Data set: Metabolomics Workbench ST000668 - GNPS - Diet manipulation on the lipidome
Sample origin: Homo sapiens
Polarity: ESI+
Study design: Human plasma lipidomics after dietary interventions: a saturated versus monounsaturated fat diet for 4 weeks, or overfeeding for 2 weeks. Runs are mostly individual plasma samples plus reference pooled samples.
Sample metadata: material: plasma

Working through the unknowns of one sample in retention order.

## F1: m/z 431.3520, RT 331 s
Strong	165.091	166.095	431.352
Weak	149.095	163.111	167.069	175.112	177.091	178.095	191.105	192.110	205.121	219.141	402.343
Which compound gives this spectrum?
Ion formula probably C28H47O3+. A better scan would help confirm this.
Peak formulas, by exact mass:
  431.352 precursor
  205.121 C13H17O2+
  177.091 C11H13O2+
  175.112 C12H15O+
  167.069 C9H11O3+
  165.091 C10H13O2+
  163.111 C11H15O+
  149.095 C10H13O+

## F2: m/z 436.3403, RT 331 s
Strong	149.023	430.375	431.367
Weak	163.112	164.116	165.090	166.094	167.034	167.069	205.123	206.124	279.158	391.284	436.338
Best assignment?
Ion formula probably C26H46NO4+. Much of the strong signal is not assigned to this ion.

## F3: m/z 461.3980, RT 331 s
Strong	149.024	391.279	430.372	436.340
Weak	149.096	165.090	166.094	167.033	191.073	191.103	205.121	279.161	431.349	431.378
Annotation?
Ion formula probably C30H53O3+. Much of the strong signal is not assigned to this ion.
